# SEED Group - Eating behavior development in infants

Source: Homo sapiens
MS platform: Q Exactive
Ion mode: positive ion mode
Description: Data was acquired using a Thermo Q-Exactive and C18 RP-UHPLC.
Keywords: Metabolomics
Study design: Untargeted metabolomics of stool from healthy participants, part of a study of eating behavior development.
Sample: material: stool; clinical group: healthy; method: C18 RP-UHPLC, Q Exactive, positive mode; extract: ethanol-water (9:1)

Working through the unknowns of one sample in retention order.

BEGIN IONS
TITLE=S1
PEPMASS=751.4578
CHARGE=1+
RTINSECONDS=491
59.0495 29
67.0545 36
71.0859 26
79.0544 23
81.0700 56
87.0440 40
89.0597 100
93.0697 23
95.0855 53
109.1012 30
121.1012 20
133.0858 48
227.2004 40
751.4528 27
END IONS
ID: Best ion formula, uncertain: C41H67O12+. A better scan would help confirm this. (p = 0.56).
Peak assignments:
- 227.2004 C14H27O2+
- 121.1012 C9H13+
- 109.1012 C8H13+
- 95.0855 C7H11+
- 93.0697 C7H9+
- 87.0440 C4H7O2+
- 81.0700 C6H9+
- 79.0544 C6H7+
- 71.0859 C5H11+
- 67.0545 C5H7+
- 59.0495 C3H7O+

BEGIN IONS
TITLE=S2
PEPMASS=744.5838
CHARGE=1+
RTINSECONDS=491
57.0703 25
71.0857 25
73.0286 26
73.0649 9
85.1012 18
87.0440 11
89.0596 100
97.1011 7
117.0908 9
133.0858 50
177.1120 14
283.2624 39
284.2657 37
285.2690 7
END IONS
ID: [M+NH4]+ of C38H78O12; probably CCCCCCCCCCCCCCCCOCCOCCOCCOCCOCCOCCOCCOCCOCCOCCOCCO or a near isomer. (p = 0.73).
Peak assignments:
- 283.2624 C18H35O2+
- 177.1120 C8H17O4+
- 117.0908 C6H13O2+
- 97.1011 C7H13+
- 89.0596 C4H9O2+
- 87.0440 C4H7O2+
- 85.1012 C6H13+
- 73.0649 C4H9O+
- 73.0286 C3H5O2+
- 71.0857 C5H11+
- 57.0703 C4H9+
Candidates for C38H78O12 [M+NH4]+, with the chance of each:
- 73% CCCCCCCCCCCCCCCCOCCOCCOCCOCCOCCOCCOCCOCCOCCOCCOCCO
- 27% something else

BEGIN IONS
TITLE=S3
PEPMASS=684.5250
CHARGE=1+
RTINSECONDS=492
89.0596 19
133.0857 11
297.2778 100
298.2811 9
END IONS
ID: Fragments with one fitting formula: 89.0596 C4H9O2+. Formula candidates: C35H74NO11+, score 0.27.

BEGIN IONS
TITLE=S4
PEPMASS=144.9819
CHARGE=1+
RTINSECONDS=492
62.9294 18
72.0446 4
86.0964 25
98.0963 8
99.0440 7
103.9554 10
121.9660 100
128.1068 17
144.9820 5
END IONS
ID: Likely inorganic or metal-containing ion. A better scan would help confirm this. (p = 0.78)

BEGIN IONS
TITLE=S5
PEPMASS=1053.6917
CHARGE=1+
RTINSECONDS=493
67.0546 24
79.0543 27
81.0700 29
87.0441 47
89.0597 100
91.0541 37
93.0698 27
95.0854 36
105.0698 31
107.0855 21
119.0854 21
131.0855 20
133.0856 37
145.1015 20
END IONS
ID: Best ion formula, uncertain: C52H102NaO19+. Another ion of the same compound would help confirm this. (p = 0.71).
Peak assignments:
- 145.1015 C11H13+
- 131.0855 C10H11+
- 119.0854 C9H11+
- 107.0855 C8H11+
- 105.0698 C8H9+
- 95.0854 C7H11+
- 93.0698 C7H9+
- 91.0541 C7H7+
- 89.0597 C4H9O2+
- 87.0441 C4H7O2+
- 81.0700 C6H9+
- 79.0543 C6H7+
- 67.0546 C5H7+

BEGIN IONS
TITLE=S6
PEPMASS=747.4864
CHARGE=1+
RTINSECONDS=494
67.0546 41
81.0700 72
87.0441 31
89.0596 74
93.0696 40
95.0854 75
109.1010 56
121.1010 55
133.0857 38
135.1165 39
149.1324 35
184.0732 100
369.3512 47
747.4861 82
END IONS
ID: Fragments with one fitting formula: 149.1324 C11H17+, 135.1165 C10H15+, 121.1010 C9H13+, 109.1010 C8H13+, 95.0854 C7H11+, 93.0696 C7H9+, 89.0596 C4H9O2+, 87.0441 C4H7O2+, 81.0700 C6H9+, 67.0546 C5H7+.

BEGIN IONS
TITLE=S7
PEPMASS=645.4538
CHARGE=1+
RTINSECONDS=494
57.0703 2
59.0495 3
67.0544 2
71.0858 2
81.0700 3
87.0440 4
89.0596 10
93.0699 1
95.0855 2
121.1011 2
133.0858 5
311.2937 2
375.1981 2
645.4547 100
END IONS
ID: Ion C33H66NaO10+, likely [M+Na]+ of C33H66O10; structure open. Another ion of the same compound would help confirm this. (p = 0.85).
Peak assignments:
- 645.4547 precursor
- 375.1981 C16H32NaO8+
- 311.2937 C20H39O2+
- 121.1011 C9H13+
- 95.0855 C7H11+
- 93.0699 C7H9+
- 89.0596 C4H9O2+
- 87.0440 C4H7O2+
- 81.0700 C6H9+
- 71.0858 C5H11+
- 67.0544 C5H7+
- 59.0495 C3H7O+
- 57.0703 C4H9+

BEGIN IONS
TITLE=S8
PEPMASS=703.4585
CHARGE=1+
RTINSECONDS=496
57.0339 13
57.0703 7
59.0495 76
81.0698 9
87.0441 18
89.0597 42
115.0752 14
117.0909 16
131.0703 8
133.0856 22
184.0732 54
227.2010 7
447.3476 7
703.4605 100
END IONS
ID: Fragments with one fitting formula: 131.0703 C6H11O3+, 89.0597 C4H9O2+, 87.0441 C4H7O2+, 81.0698 C6H9+, 59.0495 C3H7O+, 57.0703 C4H9+, 57.0339 C3H5O+.
